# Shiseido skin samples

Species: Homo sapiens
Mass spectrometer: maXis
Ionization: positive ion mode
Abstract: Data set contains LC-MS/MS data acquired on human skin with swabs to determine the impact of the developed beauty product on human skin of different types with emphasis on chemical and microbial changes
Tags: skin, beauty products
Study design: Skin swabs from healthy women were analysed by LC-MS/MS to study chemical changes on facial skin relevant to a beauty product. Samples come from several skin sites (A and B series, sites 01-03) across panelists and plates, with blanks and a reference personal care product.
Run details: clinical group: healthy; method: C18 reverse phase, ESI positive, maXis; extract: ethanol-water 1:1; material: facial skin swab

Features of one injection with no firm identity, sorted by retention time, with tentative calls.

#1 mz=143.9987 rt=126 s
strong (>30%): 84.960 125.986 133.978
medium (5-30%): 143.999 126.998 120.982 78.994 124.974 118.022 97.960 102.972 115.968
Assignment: Likely inorganic or metal-containing ion. Estimated probability 0.80.

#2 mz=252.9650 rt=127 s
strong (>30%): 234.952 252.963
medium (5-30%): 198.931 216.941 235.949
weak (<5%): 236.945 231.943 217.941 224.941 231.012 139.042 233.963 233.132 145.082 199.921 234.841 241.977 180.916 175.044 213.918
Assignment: Likely inorganic or metal-containing ion. Estimated probability 0.80.

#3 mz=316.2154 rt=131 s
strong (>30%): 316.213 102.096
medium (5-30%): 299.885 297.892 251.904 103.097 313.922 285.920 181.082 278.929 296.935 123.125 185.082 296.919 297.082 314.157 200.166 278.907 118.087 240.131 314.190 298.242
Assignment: Best ion formula, uncertain: C16H30NO5+. This scan alone may not settle the call.

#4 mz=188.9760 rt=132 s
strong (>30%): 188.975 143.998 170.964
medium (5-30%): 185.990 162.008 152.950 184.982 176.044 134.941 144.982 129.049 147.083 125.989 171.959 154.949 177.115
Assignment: Likely inorganic or metal-containing ion. This scan alone may not settle the call. Estimated probability 0.75.

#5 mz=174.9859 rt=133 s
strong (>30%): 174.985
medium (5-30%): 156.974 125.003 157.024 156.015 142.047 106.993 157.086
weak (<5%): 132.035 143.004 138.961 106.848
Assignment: Likely inorganic or metal-containing ion. This scan alone may not settle the call. Estimated probability 0.64.

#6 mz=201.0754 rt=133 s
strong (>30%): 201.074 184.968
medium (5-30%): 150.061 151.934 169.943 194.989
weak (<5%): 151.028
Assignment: Likely inorganic or metal-containing ion. This scan alone may not settle the call. Estimated probability 0.78.

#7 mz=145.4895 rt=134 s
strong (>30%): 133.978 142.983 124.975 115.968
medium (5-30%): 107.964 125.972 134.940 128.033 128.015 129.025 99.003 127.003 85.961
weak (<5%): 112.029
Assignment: Likely inorganic or metal-containing ion. Estimated probability 0.80.

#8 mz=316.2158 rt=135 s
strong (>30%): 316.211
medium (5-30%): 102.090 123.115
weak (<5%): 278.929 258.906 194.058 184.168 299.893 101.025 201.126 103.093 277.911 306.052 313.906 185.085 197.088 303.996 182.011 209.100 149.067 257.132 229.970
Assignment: Best ion formula, uncertain: C16H30NO5+. This scan alone may not settle the call.

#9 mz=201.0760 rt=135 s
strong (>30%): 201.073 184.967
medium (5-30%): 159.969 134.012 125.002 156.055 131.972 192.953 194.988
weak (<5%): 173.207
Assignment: Likely inorganic or metal-containing ion. This scan alone may not settle the call. Estimated probability 0.69.

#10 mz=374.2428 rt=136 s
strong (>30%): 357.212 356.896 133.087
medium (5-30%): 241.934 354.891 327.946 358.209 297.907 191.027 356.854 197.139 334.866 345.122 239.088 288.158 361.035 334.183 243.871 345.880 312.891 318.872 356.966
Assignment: Ion formula C15H36NO9+; adduct and structure open. This scan alone may not settle the call. Some main peaks are unassigned, so the spectrum may be mixed.

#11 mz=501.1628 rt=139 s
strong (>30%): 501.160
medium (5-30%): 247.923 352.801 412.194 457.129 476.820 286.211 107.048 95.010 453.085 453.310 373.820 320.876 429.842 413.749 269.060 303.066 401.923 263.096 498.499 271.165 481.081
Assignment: Best ion formula, uncertain: C20H30NaO13+. This ion alone may not settle the call.

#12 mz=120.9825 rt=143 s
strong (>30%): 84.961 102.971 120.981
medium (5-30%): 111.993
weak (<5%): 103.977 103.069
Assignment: Likely inorganic or metal-containing ion. This scan alone may not settle the call. Estimated probability 0.65.

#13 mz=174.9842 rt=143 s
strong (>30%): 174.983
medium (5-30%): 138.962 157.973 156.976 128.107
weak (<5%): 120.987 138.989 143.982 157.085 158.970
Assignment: Likely inorganic or metal-containing ion. This scan alone may not settle the call. Estimated probability 0.78.

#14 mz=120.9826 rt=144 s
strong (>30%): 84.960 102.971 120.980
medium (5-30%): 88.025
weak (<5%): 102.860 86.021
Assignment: Likely inorganic or metal-containing ion. This scan alone may not settle the call. Estimated probability 0.61.

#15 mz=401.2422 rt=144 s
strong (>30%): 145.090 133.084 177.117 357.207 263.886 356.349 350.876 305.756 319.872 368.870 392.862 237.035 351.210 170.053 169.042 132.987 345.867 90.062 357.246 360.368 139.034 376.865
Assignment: Best ion formula, uncertain: C17H37O10+. This scan alone may not settle the call. Some main peaks are unassigned, so the spectrum may be mixed.

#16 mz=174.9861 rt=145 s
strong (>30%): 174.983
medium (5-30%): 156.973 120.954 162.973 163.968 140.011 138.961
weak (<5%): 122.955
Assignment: Likely inorganic or metal-containing ion. This scan alone may not settle the call. Estimated probability 0.60.

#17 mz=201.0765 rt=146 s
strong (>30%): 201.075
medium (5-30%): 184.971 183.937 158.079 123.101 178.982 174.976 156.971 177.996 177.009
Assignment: Likely inorganic or metal-containing ion. This scan alone may not settle the call. Estimated probability 0.77.

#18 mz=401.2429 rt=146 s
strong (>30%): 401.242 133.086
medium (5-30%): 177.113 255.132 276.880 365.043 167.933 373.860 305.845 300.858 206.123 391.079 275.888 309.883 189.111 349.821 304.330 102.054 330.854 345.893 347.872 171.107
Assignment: Best ion formula, uncertain: C17H37O10+. This scan alone may not settle the call. Some main peaks are unassigned, so the spectrum may be mixed.

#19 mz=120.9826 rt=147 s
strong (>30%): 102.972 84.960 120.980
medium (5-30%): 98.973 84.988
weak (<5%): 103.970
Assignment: Likely inorganic or metal-containing ion. This scan alone may not settle the call. Estimated probability 0.63.

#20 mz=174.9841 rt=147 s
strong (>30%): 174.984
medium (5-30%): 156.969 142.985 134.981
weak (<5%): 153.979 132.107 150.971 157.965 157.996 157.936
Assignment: Likely inorganic or metal-containing ion. This scan alone may not settle the call. Estimated probability 0.75.

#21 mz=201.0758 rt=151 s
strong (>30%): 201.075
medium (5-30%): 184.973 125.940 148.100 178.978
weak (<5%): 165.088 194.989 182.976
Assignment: Likely inorganic or metal-containing ion. This scan alone may not settle the call. Estimated probability 0.74.

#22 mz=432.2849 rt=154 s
strong (>30%): 415.253 [C18H39O10+] 432.281 [precursor]
medium (5-30%): 416.258 133.087 [C6H13O3+ (*CCOCCOCCO)] 177.113 [C8H17O4+ (*CCOCCOCCOCCO)]
weak (<5%): 89.061 [C4H9O2+ (*CCOCCO)] 371.226 221.139 417.263 327.195 227.105 265.166 178.117
Assignment: [M+NH4]+ of C18H38O10, probably Nonaethylene glycol, OCCOCCOCCOCCOCCOCCOCCOCCOCCO. Class: Organooxygen compounds. Estimated probability 0.87.
Candidates for C18H38O10 [M+NH4]+, with the chance of each: Nonaethylene glycol, OCCOCCOCCOCCOCCOCCOCCOCCOCCO (87%); none of these (13%)
